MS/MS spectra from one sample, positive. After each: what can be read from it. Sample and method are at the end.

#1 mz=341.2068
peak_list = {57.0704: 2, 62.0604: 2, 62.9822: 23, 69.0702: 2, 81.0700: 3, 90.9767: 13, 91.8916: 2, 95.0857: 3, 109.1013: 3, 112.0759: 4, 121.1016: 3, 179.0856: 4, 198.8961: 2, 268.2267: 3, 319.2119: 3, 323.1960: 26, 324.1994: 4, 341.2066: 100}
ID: Ion formula probably C17H29N2O5+. This spectrum alone may not be enough to confirm it. Observed at 5.4 min.

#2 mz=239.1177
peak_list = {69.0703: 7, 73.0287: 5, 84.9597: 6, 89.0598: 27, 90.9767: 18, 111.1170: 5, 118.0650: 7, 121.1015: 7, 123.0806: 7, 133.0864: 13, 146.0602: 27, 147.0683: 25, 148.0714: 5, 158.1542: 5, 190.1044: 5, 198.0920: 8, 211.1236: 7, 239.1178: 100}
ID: Ion formula probably C15H15N2O+. This spectrum alone may not be enough to confirm it. Observed at 5.4 min.

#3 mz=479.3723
peak_list = {69.0702: (18, "C5H9+"), 81.0700: (15, "C6H9+"), 83.0858: (5, "C6H11+"), 93.0699: (4, "C7H9+"), 95.0856: (21, "C7H11+"), 97.1014: (8, "C7H13+"), 109.1012: (13, "C8H13+"), 123.1170: (9, "C9H15+"), 135.1172: (5, "C10H15+"), 137.1328: (11, "C10H17+"), 147.1173: (5, "C11H15+"), 165.0912: (100, "C10H13O2+"), 166.0948: 8, 203.1071: (5, "C13H15O2+"), 205.1225: (16, "C13H17O2+"), 231.1386: (6, "C15H19O2+"), 308.2948: 5, 425.3419: (7, "C29H45O2+ loss of 3 H2O")}
ID: [M+H]+ of C29H50O5; a weak lead is Cc1c(C)c2c(c(C)c1O)CCC(C)(CCCC(C)CCCC(C)(O)CCC(O)C(C)(C)O)O2 or something close to it. Estimated probability 0.51. Observed at 5.5 min.
Ranked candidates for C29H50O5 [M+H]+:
  Cc1c(C)c2c(c(C)c1O)CCC(C)(CCCC(C)CCCC(C)(O)CCC(O)C(C)(C)O)O2, p=0.12
  CCC(O)C(O)CCC(C)(O)CCCC(C)CCCC1(C)CCc2c(C)c(O)c(C)c(C)c2O1, p=0.06
  Cc1c(C)c2c(c(C)c1O)CCC(C)(CCCC(CO)CCCC(CO)CCCC(C)CO)O2, p=0.04
  something else, p=0.78

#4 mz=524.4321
peak_list = {67.0546: (7, "C5H7+"), 69.0702: (12, "C5H9+"), 81.0701: (12, "C6H9+"), 91.8911: 8, 95.0855: (18, "C7H11+"), 97.1013: (5, "C7H13+"), 107.0855: (8, "C8H11+"), 109.1014: (10, "C8H13+"), 121.1018: (5, "C9H13+"), 123.1170: (8, "C9H15+"), 137.1331: (5, "C10H17+"), 165.0912: (100, "C10H13O2+"), 166.0945: 10, 205.1231: (16, "C13H17O2+"), 231.1382: (6, "C15H19O2+"), 425.3418: (18, "C29H45O2+ loss of C2H13NO3"), 426.3453: 5, 443.3524: (6, "C29H47O3+ loss of C2H11NO2")}
ID: C31H58NO5+; most likely C31H54O5 as [M+NH4]+. No structure assigned. Estimated probability 0.79. Observed at 5.5 min.

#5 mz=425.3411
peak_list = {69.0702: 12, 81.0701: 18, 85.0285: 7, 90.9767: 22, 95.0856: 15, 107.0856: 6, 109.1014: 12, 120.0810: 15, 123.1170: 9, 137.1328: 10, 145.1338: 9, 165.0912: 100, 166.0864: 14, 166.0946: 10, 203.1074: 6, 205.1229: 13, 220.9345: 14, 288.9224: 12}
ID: Small ions: 145.1338 C7H17N2O+, 137.1328 C10H17+, 123.1170 C9H15+, 120.0810 C8H10N+, 109.1014 C8H13+, 107.0856 C8H11+, 95.0856 C7H11+, 85.0285 C4H5O2+, 81.0701 C6H9+, 69.0702 C5H9+. Ranked ion formulas (unconfirmed): C29H45O2+ (score 0.26, explains 62%). Observed at 5.5 min.

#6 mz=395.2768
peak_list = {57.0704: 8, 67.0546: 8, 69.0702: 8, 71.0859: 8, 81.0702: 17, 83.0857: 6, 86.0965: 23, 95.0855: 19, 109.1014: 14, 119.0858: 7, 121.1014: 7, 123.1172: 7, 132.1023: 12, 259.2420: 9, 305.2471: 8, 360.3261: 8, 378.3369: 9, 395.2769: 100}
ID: Small ions: 132.1023 C6H14NO2+, 123.1172 C9H15+, 121.1014 C9H13+, 119.0858 C9H11+, 109.1014 C8H13+, 95.0855 C7H11+, 86.0965 C5H12N+, 83.0857 C6H11+, 81.0702 C6H9+, 71.0859 C5H11+, 69.0702 C5H9+, 67.0546 C5H7+, 57.0704 C4H9+. Observed at 5.6 min.

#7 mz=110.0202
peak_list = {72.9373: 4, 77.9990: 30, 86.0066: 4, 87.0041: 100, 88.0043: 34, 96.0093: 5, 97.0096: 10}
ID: Probably not a sample metabolite as such: magnesium adduct ion, MgC2H4N3O+. Estimated probability 0.91. Observed at 5.7 min.

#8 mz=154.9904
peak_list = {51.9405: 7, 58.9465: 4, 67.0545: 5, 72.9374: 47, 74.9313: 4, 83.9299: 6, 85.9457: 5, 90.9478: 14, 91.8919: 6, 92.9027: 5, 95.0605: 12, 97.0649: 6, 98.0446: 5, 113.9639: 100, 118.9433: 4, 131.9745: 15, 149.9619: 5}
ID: Likely inorganic or metal-containing ion. Estimated probability 0.80. Observed at 5.6 min.

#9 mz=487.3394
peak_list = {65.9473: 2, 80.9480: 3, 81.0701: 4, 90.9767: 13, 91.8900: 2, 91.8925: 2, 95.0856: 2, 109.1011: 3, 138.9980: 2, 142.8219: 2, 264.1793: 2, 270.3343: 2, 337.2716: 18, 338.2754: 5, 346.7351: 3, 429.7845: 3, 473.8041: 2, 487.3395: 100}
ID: Ion formula probably C28H48NaO5+. Another ion of the same compound would help confirm this. Observed at 5.4 min.

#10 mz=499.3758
peak_list = {67.0546: (4, "C5H7+"), 69.0702: (7, "C5H9+"), 81.0700: (12, "C6H9+"), 89.0598: 4, 90.9766: 19, 91.8911: 5, 93.0699: (8, "C7H9+"), 95.0856: (10, "C7H11+"), 107.0856: (7, "C8H11+"), 119.0857: (6, "C9H11+"), 133.0865: 4, 135.1174: (7, "C10H15+"), 158.9642: 12, 187.1487: (6, "C14H19+"), 226.9516: 15, 446.3325: 5, 469.3655: (7, "C29H50NaO3+ loss of CH2O"), 499.3759: (100, "C30H52NaO4+ (precursor)")}
ID: Ion formula probably C30H52NaO4+. This scan alone may not settle the call. Estimated probability 0.75. Observed at 5.4 min.

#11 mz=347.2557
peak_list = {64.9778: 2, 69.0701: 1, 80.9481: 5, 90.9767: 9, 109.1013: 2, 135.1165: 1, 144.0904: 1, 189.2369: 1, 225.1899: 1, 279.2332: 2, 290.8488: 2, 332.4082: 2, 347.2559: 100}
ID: Ion formula probably C20H36NaO3+. Another ion of the same compound would help confirm this. Observed at 5.7 min.

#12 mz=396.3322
peak_list = {57.0704: (17, "C4H9+"), 71.0858: (23, "C5H11+"), 73.0651: (5, "C4H9O+"), 85.1013: (18, "C6H13+"), 89.0598: (100, "C4H9O2+"), 90.9766: 7, 133.0862: (45, "C6H13O3+"), 134.0890: 4, 151.0968: (5, "C6H15O4+"), 195.1234: (7, "C8H19O5+"), 202.7902: 4, 225.8239: 4, 239.1489: (15, "C10H23O6+ loss of C10H23N"), 247.2234: 5, 248.8749: 4, 327.0154: 4, 379.3056: (25, "C20H43O6+ loss of NH3"), 380.3106: 5}
ID: [M+NH4]+ of C20H42O6; a weak lead is 2-[2-[2-[2-(2-decoxyethoxy)ethoxy]ethoxy]ethoxy]ethanol, CCCCCCCCCCOCCOCCOCCOCCOCCO or something close to it. Estimated probability 0.51. Observed at 5.4 min.
Ranked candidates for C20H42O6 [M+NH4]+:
  2-[2-[2-[2-(2-decoxyethoxy)ethoxy]ethoxy]ethoxy]ethanol, CCCCCCCCCCOCCOCCOCCOCCOCCO, p=0.51
  CCCCC(C)CCCCOCCOCCOCCOCCOCCO, p=0.06
  CCCCCCC(C)CCOCCOCCOCCOCCOCCO, p=0.05
  CC(C)CCCCCCCOCCOCCOCCOCCOCCO, p=0.04
  CCCCCC(C)CCCOCCOCCOCCOCCOCCO, p=0.04
  something else, p=0.30

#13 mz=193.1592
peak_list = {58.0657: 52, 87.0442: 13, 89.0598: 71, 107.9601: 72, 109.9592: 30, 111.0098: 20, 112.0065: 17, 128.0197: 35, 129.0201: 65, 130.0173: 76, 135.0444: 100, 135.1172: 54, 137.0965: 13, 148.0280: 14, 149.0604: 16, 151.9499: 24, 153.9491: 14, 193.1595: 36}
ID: Ion formula probably C13H21O+. This spectrum alone may not be enough to confirm it. Some main peaks are unassigned, so the spectrum may be mixed. Observed at 5.4 min.

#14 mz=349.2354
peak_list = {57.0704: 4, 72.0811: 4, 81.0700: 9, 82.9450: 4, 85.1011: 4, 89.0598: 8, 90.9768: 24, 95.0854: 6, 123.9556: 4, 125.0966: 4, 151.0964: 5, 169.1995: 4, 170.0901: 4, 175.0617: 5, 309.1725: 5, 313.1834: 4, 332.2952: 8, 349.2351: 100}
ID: Ion formula probably C19H34NaO4+. Another ion of the same compound would help confirm this. Observed at 5.7 min.

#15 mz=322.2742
peak_list = {62.0605: (100, "C2H8NO+"), 67.0545: (7, "C5H7+"), 69.0702: 4, 79.0544: 3, 81.0700: (11, "C6H9+"), 83.0857: 3, 95.0856: (12, "C7H11+"), 97.1013: (5, "C7H13+"), 107.0857: 3, 109.1015: (7, "C8H13+"), 121.1013: (6, "C9H13+"), 123.1171: 3, 135.1171: 3, 147.1172: 3, 261.2214: 3, 281.2586: 7, 322.2732: (4, "C20H36NO2+ (precursor)")}
ID: Tentatively the lipid NAE 18:3 (C20H35NO2, [M+H]+). Estimated probability 0.96. Observed at 5.6 min.

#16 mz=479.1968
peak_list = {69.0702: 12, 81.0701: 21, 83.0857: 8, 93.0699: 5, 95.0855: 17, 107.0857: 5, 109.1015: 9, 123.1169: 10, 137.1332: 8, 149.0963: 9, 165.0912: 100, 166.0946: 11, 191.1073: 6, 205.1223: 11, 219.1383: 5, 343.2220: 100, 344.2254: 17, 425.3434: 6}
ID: Small ions: 149.0963 C10H13O+, 137.1332 C10H17+, 123.1169 C9H15+, 109.1015 C8H13+, 95.0855 C7H11+, 93.0699 C7H9+, 83.0857 C6H11+, 81.0701 C6H9+, 69.0702 C5H9+. Observed at 5.6 min.

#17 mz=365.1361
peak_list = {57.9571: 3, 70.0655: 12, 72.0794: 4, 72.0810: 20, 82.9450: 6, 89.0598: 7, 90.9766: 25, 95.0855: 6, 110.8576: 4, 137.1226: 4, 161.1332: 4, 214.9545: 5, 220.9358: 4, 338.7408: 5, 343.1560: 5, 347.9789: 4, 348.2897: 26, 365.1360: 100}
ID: Small ions: 161.1332 C12H17+, 95.0855 C7H11+, 89.0598 C4H9O2+, 72.0810 C4H10N+, 70.0655 C4H8N+. Observed at 5.6 min.

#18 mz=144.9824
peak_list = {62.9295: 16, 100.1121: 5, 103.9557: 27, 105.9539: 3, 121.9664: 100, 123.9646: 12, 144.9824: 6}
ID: Likely inorganic or metal-containing ion. Estimated probability 0.80. Observed at 5.7 min.

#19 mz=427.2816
peak_list = {81.0700: (11, "C6H9+"), 85.0648: (6, "C5H9O+"), 91.8907: 6, 95.0856: (7, "C7H11+"), 107.0858: (6, "C8H11+"), 109.1015: (9, "C8H13+"), 121.1015: (11, "C9H13+"), 123.0804: (7, "C8H11O+"), 123.1166: (10, "C9H15+"), 135.0807: (6, "C9H11O+"), 151.0755: (21, "C9H11O2+"), 177.0909: (13, "C11H13O2+"), 187.9695: 6, 191.1071: (17, "C12H15O2+"), 205.1228: (12, "C13H17O2+"), 276.2634: 6, 295.7410: 5, 427.2820: (100, "C25H40NaO4+ (precursor)")}
ID: Likely methyl (3alpha)-3-hydroxy-12-oxocholan-24-oate, COC(=O)CCC(C)C1CCC2C3CCC4CC(O)CCC4(C)C3CC(=O)C12C or a close isomer (C25H40O4, [M+Na]+). Another ion of the same compound would help confirm this. Estimated probability 0.79. Observed at 5.4 min.

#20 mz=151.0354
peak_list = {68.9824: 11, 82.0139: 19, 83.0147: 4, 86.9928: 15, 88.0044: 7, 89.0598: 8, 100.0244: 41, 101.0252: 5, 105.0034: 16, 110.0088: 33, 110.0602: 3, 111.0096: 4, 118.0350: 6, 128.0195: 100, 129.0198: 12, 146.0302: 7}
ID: Probably not a sample metabolite as such: magnesium adduct ion, MgC5H7N2O2+. Estimated probability 0.79. Observed at 5.6 min.

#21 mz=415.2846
peak_list = {64.9778: 16, 81.0700: (9, "C6H9+"), 90.9768: 38, 95.0855: (17, "C7H11+"), 107.0859: (10, "C8H11+"), 109.1014: (14, "C8H13+"), 119.0858: (100, "C9H11+"), 135.0806: (12, "C9H11O+"), 137.0599: (12, "C8H9O2+"), 147.0653: (8, "C6H11O4+"), 151.0757: (12, "C9H11O2+"), 158.9641: 11, 165.0912: (53, "C10H13O2+"), 177.0912: (24, "C11H13O2+"), 191.1068: (13, "C12H15O2+"), 203.1067: (12, "C13H15O2+"), 218.8568: 8, 239.1496: 9}
ID: Ion formula probably C26H39O4+. Estimated probability 0.87. Observed at 5.7 min.

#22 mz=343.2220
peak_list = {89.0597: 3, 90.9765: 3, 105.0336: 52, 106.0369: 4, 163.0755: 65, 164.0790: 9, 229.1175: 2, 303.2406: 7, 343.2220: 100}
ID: Ranked ion formulas (unconfirmed): C17H31N2O5+ (score 0.11, explains 80%). Observed at 5.6 min.

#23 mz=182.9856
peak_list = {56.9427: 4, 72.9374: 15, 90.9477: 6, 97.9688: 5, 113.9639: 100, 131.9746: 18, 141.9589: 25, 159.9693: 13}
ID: Likely inorganic or metal-containing ion. Estimated probability 0.80. Observed at 5.6 min.

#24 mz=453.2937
peak_list = {71.0857: (3, "C5H11+"), 81.0700: (5, "C6H9+"), 90.9766: 5, 91.8915: 5, 95.0856: (4, "C7H11+"), 105.0702: (4, "C8H9+"), 119.0859: (3, "C9H11+"), 128.0320: (33, "C3H7NNaO3+"), 133.0862: 4, 135.1171: (3, "C10H15+"), 136.1202: 3, 165.0915: (20, "C10H13O2+"), 317.2062: (4, "C13H30N2NaO5+ loss of C9H12O"), 348.2506: (3, "C19H35NNaO3+ loss of C3H7NO3"), 366.2617: (27, "C19H37NNaO4+ loss of C3H5NO2"), 367.2652: 6, 435.2829: (9, "C22H40N2NaO5+ loss of H2O"), 453.2937: (100, "C22H42N2NaO6+ (precursor)")}
ID: Ion formula probably C22H42N2NaO6+. Estimated probability 0.78. Observed at 5.4 min.

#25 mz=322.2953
peak_list = {57.0703: (60, "C4H9+"), 59.0496: (18, "C3H7O+"), 71.0859: (57, "C5H11+"), 81.0699: (13, "C6H9+"), 83.9077: 6, 85.1013: (42, "C6H13+"), 89.0598: 100, 90.9766: 11, 107.0703: (35, "C4H11O3+"), 109.1014: (9, "C8H13+"), 133.0862: 11, 151.0966: (49, "C6H15O4+ loss of C11H25N"), 165.1124: (23, "C7H17O4+ loss of C10H23N"), 193.8805: 8, 264.8033: 6, 281.2582: 8, 287.8133: 8, 305.2688: (12, "C17H37O4+ loss of NH3")}
ID: [M+NH4]+ of C17H36O4; a weak lead is 2-[2-(2-undecoxyethoxy)ethoxy]ethanol, CCCCCCCCCCCOCCOCCOCCO or something close to it. Class: Organooxygen compounds. Estimated probability 0.70. Observed at 5.7 min.
Ranked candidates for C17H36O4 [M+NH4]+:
  2-[2-(2-undecoxyethoxy)ethoxy]ethanol, CCCCCCCCCCCOCCOCCOCCO, p=0.70
  something else, p=0.30

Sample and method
Organism: Homo sapiens
Acquired on: Q Exactive
Preparation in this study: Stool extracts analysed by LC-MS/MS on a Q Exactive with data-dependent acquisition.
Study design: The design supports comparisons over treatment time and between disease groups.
Material: feces
Time: week 2
Clinical group: inflammatory bowel disease
Project: Untargeted Metabolomics Samples UCSD
Keywords: untargeted metabolomics, LCMS
